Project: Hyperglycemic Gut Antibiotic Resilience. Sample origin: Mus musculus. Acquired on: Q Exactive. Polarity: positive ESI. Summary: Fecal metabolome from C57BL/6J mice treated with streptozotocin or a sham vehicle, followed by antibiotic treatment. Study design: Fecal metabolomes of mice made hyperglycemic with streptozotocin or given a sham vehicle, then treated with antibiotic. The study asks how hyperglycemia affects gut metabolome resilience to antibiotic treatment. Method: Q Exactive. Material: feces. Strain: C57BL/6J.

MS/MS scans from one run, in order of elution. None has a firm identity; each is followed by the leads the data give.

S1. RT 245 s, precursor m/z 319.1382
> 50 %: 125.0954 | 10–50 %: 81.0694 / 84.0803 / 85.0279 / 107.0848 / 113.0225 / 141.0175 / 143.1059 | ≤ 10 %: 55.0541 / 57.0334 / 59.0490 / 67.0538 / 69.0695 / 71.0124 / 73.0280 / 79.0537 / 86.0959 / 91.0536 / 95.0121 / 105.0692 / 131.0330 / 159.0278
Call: Ranked ion formulas (unconfirmed): C15H19N4O4+ 0.60. If right, neutral C15H18N4O4, [M+H]+. Assuming C15H19N4O4+: peaks explained: 143.1059 C8H15O2+, 141.0175 C6H5O4+, 131.0330 C5H7O4+, 125.0954 C8H13O+, 113.0225 C5H5O3+, 107.0848 C8H11+, 95.0121 C5H3O2+, 91.0536 C7H7+, 85.0279 C4H5O2+, 84.0803 C5H10N+, 81.0694 C6H9+, 79.0537 C6H7+, 73.0280 C3H5O2+, 69.0695 C5H9+, 55.0541 C4H7+.

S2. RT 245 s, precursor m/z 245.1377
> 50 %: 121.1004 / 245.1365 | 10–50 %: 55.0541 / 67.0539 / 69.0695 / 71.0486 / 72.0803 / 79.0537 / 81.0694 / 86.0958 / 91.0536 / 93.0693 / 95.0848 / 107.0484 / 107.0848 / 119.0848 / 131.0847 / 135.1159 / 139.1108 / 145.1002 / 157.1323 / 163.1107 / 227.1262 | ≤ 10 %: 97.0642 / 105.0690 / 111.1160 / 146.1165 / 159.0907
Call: Losses from the precursor: H2O to 227.1262. Small ions: 159.0907 C10H11N2+, 139.1108 C9H15O+, 135.1159 C10H15+, 121.1004 C9H13+, 111.1160 C8H15+, 107.0848 C8H11+, 97.0642 C6H9O+, 95.0848 C7H11+, 93.0693 C7H9+, 86.0958 C5H12N+, 81.0694 C6H9+, 79.0537 C6H7+, 72.0803 C4H10N+, 71.0486 C4H7O+, 69.0695 C5H9+, 67.0539 C5H7+, 55.0541 C4H7+.

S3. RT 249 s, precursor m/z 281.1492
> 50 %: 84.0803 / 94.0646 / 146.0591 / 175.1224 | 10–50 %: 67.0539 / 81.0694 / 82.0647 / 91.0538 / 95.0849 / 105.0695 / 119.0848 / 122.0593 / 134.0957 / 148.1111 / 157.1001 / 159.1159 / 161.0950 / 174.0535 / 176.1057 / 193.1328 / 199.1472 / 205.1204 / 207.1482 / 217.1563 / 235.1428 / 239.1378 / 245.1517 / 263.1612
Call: Ranked ion formulas (unconfirmed): C14H21N2O4+ 0.39. Losses from the precursor: C2H2O to 239.1378, CH2O2 to 235.1428, C2H2O3 to 207.1482. Small ions: 159.1159 C12H15+, 157.1001 C12H13+, 148.1111 C10H14N+, 134.0957 C9H12N+, 122.0593 C7H8NO+, 119.0848 C9H11+, 105.0695 C8H9+, 95.0849 C7H11+, 94.0646 C6H8N+, 91.0538 C7H7+, 84.0803 C5H10N+, 82.0647 C5H8N+, 81.0694 C6H9+, 67.0539 C5H7+.

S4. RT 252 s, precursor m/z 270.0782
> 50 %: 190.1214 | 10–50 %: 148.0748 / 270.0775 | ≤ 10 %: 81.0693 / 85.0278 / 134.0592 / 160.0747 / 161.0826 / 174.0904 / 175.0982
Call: Ion formula probably C12H16NO4S+.
Possible structures for C12H15NO4S [M+H]+ (probability): CC1=CC(C)(C)Nc2ccc(OS(=O)(=O)O)cc21 (in silico) 13%; something else 87%
Peaks: 270.0775 precursor; 190.1214 C12H16NO+ (loss of SO3); 174.0904 C11H12NO+ (loss of CH4O3S); 160.0747 C10H10NO+ (loss of C2H6O3S); 148.0748 C9H10NO+ (loss of C3H6O3S); 134.0592 C8H8NO+ (loss of C4H8O3S); 85.0278 C4H5O2+ (loss of C8H11NO2S)

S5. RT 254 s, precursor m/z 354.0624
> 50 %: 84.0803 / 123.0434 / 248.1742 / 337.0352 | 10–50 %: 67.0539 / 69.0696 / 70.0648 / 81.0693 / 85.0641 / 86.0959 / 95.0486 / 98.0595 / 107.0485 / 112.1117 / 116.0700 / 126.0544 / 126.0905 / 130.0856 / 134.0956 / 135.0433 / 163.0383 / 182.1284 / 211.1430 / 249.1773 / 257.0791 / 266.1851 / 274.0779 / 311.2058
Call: Ion formula probably C15H16NO7S+.
Peaks: 337.0352 C15H13O7S+ (loss of NH3); 257.0791 C15H13O4+ (loss of H3NO3S); 163.0383 C9H7O3+ (loss of C6H9NO4S); 135.0433 C8H7O2+; 134.0956 C9H12N+; 126.0905 C7H12NO+; 126.0544 C6H8NO2+; 123.0434 C7H7O2+; 116.0700 C5H10NO2+; 107.0485 C7H7O+; 98.0595 C5H8NO+; 95.0486 C6H7O+; 85.0641 C5H9O+; 84.0803 C5H10N+; 81.0693 C6H9+; 70.0648 C4H8N+; 69.0696 C5H9+; 67.0539 C5H7+

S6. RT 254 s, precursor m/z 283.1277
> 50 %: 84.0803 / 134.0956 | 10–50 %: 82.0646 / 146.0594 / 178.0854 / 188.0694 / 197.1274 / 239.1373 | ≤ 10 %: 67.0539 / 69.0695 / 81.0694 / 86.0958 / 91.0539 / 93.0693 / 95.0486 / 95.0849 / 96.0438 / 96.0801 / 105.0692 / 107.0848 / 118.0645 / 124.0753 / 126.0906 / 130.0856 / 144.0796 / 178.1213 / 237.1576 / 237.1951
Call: Ion formula probably C13H19N2O5+. A better scan would help confirm this.
Peaks: 239.1373 C12H19N2O3+ (loss of CO2); 197.1274 C10H17N2O2+ (loss of C3H2O3); 188.0694 C11H10NO2+ (loss of C2H9NO3); 178.1213 C11H16NO+ (loss of C2H3NO4); 178.0854 C10H12NO2+ (loss of C3H7NO3); 146.0594 C9H8NO+ (loss of C4H11NO4); 134.0956 C9H12N+ (loss of C4H7NO5); 130.0856 C6H12NO2+ (loss of C7H7NO3); 126.0906 C7H12NO+ (loss of C6H7NO4); 124.0753 C7H10NO+ (loss of C6H9NO4); 118.0645 C8H8N+ (loss of C5H11NO5); 105.0692 C8H9+ (loss of C5H10N2O5); 96.0801 C6H10N+ (loss of C7H9NO5); 95.0486 C6H7O+ (loss of C7H12N2O4); 93.0693 C7H9+ (loss of C6H10N2O5); 91.0539 C7H7+ (loss of C6H12N2O5); 84.0803 C5H10N+ (loss of C8H9NO5); 82.0646 C5H8N+; 81.0694 C6H9+; 69.0695 C5H9+; 67.0539 C5H7+

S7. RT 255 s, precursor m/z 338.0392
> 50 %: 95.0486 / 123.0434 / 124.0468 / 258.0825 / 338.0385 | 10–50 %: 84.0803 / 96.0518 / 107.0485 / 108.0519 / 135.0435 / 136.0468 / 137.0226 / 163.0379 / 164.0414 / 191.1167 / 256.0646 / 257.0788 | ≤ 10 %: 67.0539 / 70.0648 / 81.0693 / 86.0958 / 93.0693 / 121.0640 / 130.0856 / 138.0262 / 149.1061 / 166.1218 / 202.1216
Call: Losses from the precursor: SO3 to 258.0825. Small ions: 130.0856 C6H12NO2+, 123.0434 C7H7O2+, 107.0485 C7H7O+, 95.0486 C6H7O+, 93.0693 C7H9+, 86.0958 C5H12N+, 84.0803 C5H10N+, 70.0648 C4H8N+.

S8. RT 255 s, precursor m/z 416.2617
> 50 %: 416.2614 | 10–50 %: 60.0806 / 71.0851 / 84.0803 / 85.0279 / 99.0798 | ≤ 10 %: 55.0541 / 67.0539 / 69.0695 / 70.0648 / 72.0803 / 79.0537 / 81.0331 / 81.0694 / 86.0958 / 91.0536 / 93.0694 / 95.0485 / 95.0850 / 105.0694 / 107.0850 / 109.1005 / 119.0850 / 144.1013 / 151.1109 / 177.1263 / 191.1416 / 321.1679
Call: A weak lead: CAR 14:2;O3, C21H37NO7, [M+H]+.
Peaks: 416.2614 precursor; 321.1679 C18H25O5+ (loss of C3H13NO2); 191.1416 C13H19O+; 177.1263 C12H17O+; 151.1109 C10H15O+; 144.1013 C7H14NO2+; 119.0850 C9H11+; 109.1005 C8H13+; 107.0850 C8H11+; 105.0694 C8H9+; 99.0798 C6H11O+; 95.0850 C7H11+; 95.0485 C6H7O+; 93.0694 C7H9+; 91.0536 C7H7+; 86.0958 C5H12N+; 85.0279 C4H5O2+; 84.0803 C5H10N+; 81.0694 C6H9+; 81.0331 C5H5O+; 79.0537 C6H7+; 72.0803 C4H10N+; 71.0851 C5H11+; 70.0648 C4H8N+; 69.0695 C5H9+; 67.0539 C5H7+; 60.0806 C3H10N+; 55.0541 C4H7+

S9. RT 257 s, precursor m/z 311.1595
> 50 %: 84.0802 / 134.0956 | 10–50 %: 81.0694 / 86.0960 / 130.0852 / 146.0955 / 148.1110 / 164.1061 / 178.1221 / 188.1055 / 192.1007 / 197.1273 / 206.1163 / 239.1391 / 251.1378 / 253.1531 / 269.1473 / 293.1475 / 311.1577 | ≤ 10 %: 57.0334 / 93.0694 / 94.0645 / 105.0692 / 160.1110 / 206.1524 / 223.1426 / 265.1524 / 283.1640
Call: Ranked ion formulas (unconfirmed): C15H23N2O5+ 0.85. If right, neutral C15H22N2O5, [M+H]+. Assuming C15H23N2O5+: fragments: 293.1475 C15H21N2O4+, 283.1640 C14H23N2O4+, 269.1473 C13H21N2O4+, 265.1524 C14H21N2O3+, 253.1531 C13H21N2O3+, 251.1378 C13H19N2O3+, 223.1426 C12H19N2O2+, 206.1524 C13H20NO+, 206.1163 C12H16NO2+, 197.1273 C10H17N2O2+, 192.1007 C11H14NO2+, 188.1055 C12H14NO+, 178.1221 C11H16NO+, 164.1061 C10H14NO+, 160.1110 C11H14N+, 148.1110 C10H14N+, 146.0955 C10H12N+, 134.0956 C9H12N+, 130.0852 C6H12NO2+, 105.0692 C8H9+, 94.0645 C6H8N+, 93.0694 C7H9+, 86.0960 C5H12N+, 84.0802 C5H10N+, 81.0694 C6H9+, 57.0334 C3H5O+. Losses from the precursor: C2H4O2 to 251.1378.

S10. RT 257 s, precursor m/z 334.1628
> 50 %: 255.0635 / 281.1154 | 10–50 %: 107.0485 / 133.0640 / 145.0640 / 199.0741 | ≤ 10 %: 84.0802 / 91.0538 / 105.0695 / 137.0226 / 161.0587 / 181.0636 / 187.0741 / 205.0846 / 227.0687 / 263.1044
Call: Ion formula probably C18H24NO5+.
Peaks: 281.1154 C18H17O3+ (loss of 2 H2O + NH3); 263.1044 C18H15O2+ (loss of H9NO3); 205.0846 C12H13O3+ (loss of C6H11NO2); 199.0741 C13H11O2+ (loss of C5H13NO3); 187.0741 C12H11O2+ (loss of C6H13NO3); 161.0587 C10H9O2+ (loss of C8H15NO3); 145.0640 C10H9O+ (loss of C8H15NO4); 137.0226 C7H5O3+ (loss of C11H19NO2); 133.0640 C9H9O+; 107.0485 C7H7O+; 105.0695 C8H9+

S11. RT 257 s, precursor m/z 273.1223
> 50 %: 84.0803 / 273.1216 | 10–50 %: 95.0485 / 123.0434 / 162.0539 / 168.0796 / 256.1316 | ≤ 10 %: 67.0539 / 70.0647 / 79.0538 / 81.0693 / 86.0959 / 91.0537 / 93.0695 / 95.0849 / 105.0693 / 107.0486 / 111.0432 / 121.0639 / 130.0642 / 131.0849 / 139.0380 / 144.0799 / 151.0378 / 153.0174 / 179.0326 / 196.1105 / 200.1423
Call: Ion formula probably C15H17N2O3+. A better scan would help confirm this.
Peaks: 273.1216 precursor; 196.1105 C14H14N+ (loss of CH3NO3); 168.0796 C12H10N+ (loss of C3H7NO3); 162.0539 C9H8NO2+ (loss of C6H9NO); 144.0799 C10H10N+ (loss of C5H7NO3); 131.0849 C10H11+ (loss of C5H6N2O3); 130.0642 C9H8N+ (loss of C6H9NO3); 123.0434 C7H7O2+ (loss of C8H10N2O); 111.0432 C6H7O2+ (loss of C9H10N2O); 107.0486 C7H7O+ (loss of C8H10N2O2); 95.0485 C6H7O+ (loss of C9H10N2O2); 93.0695 C7H9+ (loss of C8H8N2O3); 91.0537 C7H7+ (loss of C8H10N2O3); 84.0803 C5H10N+ (loss of C10H7NO3); 81.0693 C6H9+ (loss of C9H8N2O3); 79.0538 C6H7+ (loss of C9H10N2O3); 70.0647 C4H8N+; 67.0539 C5H7+

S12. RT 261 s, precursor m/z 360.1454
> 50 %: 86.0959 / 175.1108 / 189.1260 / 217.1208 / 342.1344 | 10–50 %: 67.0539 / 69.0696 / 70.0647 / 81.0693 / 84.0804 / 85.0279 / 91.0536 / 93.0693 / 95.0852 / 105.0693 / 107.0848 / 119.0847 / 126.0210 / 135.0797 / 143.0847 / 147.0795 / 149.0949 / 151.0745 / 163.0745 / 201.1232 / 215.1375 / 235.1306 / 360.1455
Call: Ranked ion formulas (unconfirmed): C19H23ClN3O2+ 0.56; C16H26NO6S+ 0.42. If right, neutral C19H22ClN3O2, [M+H]+. Assuming C19H23ClN3O2+: peaks explained: 342.1344 C19H21ClN3O+, 217.1208 C14H17O2+, 189.1260 C13H17O+, 175.1108 C12H15O+, 163.0745 C10H11O2+, 151.0745 C9H11O2+, 149.0949 C10H13O+, 147.0795 C10H11O+, 143.0847 C11H11+, 135.0797 C9H11O+, 119.0847 C9H11+, 107.0848 C8H11+, 105.0693 C8H9+, 95.0852 C7H11+, 93.0693 C7H9+, 91.0536 C7H7+, 86.0959 C5H12N+, 85.0279 C4H5O2+, 84.0804 C5H10N+, 81.0693 C6H9+, 70.0647 C4H8N+, 69.0696 C5H9+, 67.0539 C5H7+. Losses from the precursor: H2O to 342.1344.

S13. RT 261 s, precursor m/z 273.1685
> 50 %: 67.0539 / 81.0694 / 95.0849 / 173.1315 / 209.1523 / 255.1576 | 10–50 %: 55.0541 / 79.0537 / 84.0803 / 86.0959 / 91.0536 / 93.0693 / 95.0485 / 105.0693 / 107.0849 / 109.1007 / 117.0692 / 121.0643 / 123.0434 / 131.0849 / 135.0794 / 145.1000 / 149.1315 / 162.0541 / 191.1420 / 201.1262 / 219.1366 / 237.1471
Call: Losses from the precursor: H2O to 255.1576, 2 H2O to 237.1471, 3 H2O to 219.1366, CH2O2 + H2O to 209.1523. Small ions: 149.1315 C11H17+, 109.1007 C8H13+, 107.0849 C8H11+, 105.0693 C8H9+, 95.0849 C7H11+, 95.0485 C6H7O+, 93.0693 C7H9+, 86.0959 C5H12N+, 84.0803 C5H10N+, 81.0694 C6H9+, 79.0537 C6H7+, 67.0539 C5H7+, 55.0541 C4H7+.

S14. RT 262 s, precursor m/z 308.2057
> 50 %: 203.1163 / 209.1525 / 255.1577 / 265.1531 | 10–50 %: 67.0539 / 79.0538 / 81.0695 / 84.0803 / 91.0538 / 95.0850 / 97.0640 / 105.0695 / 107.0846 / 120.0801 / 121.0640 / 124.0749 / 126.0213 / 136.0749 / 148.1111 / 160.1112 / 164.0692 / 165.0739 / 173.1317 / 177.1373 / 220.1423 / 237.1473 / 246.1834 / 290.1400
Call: Small ions: 107.0846 C8H11+, 105.0695 C8H9+, 97.0640 C6H9O+, 95.0850 C7H11+, 91.0538 C7H7+, 84.0803 C5H10N+, 81.0695 C6H9+, 79.0538 C6H7+, 67.0539 C5H7+.

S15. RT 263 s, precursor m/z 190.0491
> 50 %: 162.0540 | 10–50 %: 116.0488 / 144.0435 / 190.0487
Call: Tentatively Kynurenic acid, O=C(O)c1cc(=O)c2ccccc2[nH]1 or a related isomer (C10H7NO3, [M+H]+). Likely class: Quinolines and derivatives.
Possible structures for C10H7NO3 [M+H]+ (probability): Kynurenic acid, O=C(O)c1cc(=O)c2ccccc2[nH]1 40%; 8-hydroxy-2-quinolinecarboxylic acid, O=C(O)c1ccc2cccc(O)c2n1 5%; something else 55%
Peaks: 190.0487 precursor; 162.0540 C9H8NO2+ (loss of CO); 144.0435 C9H6NO+ (loss of CH2O2); 116.0488 C8H6N+ (loss of C2H2O3)

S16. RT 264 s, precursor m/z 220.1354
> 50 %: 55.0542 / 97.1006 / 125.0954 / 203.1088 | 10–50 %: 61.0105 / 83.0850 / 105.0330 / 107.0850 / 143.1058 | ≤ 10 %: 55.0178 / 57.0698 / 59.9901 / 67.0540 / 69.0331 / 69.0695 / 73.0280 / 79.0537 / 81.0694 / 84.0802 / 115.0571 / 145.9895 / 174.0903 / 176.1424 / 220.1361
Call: Ion formula probably C10H22NO2S+. This spectrum alone may not be enough to confirm it.
Peaks: 220.1361 precursor; 203.1088 C10H19O2S+ (loss of NH3); 143.1058 C8H15O2+ (loss of C2H7NS); 125.0954 C8H13O+ (loss of C2H9NOS); 115.0571 C6H11S+ (loss of C4H11NO2); 107.0850 C8H11+ (loss of C2H11NO2S); 97.1006 C7H13+ (loss of C3H9NO2S); 83.0850 C6H11+ (loss of C4H11NO2S); 81.0694 C6H9+ (loss of C4H13NO2S); 79.0537 C6H7+ (loss of C4H15NO2S); 73.0280 C3H5O2+ (loss of C7H17NS); 69.0695 C5H9+ (loss of C5H13NO2S); 69.0331 C4H5O+ (loss of C6H17NOS); 67.0540 C5H7+ (loss of C5H15NO2S); 61.0105 C2H5S+ (loss of C8H17NO2); 55.0542 C4H7+ (loss of C6H15NO2S); 55.0178 C3H3O+ (loss of C7H19NOS)

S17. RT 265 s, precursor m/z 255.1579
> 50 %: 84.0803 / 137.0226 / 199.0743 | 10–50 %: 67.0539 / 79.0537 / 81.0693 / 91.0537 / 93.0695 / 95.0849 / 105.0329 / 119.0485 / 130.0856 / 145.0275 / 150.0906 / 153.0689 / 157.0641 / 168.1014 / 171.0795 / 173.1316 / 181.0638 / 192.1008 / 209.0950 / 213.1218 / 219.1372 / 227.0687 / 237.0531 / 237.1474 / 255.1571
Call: Losses from the precursor: H2O to 237.1474, 2 H2O to 219.1372. Small ions: 95.0849 C7H11+, 93.0695 C7H9+, 91.0537 C7H7+, 84.0803 C5H10N+, 81.0693 C6H9+, 79.0537 C6H7+, 67.0539 C5H7+.

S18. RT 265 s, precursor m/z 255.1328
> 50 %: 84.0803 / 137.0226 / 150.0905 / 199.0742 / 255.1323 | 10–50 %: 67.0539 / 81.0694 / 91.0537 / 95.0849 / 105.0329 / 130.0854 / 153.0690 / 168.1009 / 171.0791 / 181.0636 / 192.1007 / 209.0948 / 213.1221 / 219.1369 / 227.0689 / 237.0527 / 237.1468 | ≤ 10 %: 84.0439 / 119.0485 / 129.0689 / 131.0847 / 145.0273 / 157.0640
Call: Ion formula probably C12H19N2O4+. This spectrum alone may not be enough to confirm it.
Peaks: 255.1323 precursor; 213.1221 C10H17N2O3+ (loss of C2H2O); 192.1007 C11H14NO2+ (loss of CH5NO2); 168.1009 C9H14NO2+ (loss of C3H5NO2); 157.0640 C11H9O+ (loss of CH10N2O3); 150.0905 C9H12NO+ (loss of C3H7NO3); 145.0273 C9H5O2+ (loss of C3H14N2O2); 137.0226 C7H5O3+ (loss of C5H14N2O); 131.0847 C10H11+ (loss of C2H8N2O4); 130.0854 C6H12NO2+ (loss of C6H7NO2); 129.0689 C10H9+ (loss of C2H10N2O4); 119.0485 C8H7O+ (loss of C4H12N2O3); 105.0329 C7H5O+ (loss of C5H14N2O3); 95.0849 C7H11+ (loss of C5H8N2O4); 91.0537 C7H7+ (loss of C5H12N2O4); 84.0803 C5H10N+ (loss of C7H9NO4); 84.0439 C4H6NO+ (loss of C8H13NO3); 81.0694 C6H9+ (loss of C6H10N2O4); 67.0539 C5H7+ (loss of C7H12N2O4)

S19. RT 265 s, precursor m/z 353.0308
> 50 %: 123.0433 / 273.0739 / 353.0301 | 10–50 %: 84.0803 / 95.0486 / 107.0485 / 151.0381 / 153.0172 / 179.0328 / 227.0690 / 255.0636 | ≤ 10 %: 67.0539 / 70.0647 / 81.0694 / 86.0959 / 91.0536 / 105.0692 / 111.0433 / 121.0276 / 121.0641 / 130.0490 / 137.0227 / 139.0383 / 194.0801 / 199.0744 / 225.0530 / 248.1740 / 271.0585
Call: Losses from the precursor: SO3 to 273.0739. Small ions: 123.0433 C7H7O2+, 107.0485 C7H7O+, 95.0486 C6H7O+, 84.0803 C5H10N+, 70.0647 C4H8N+.
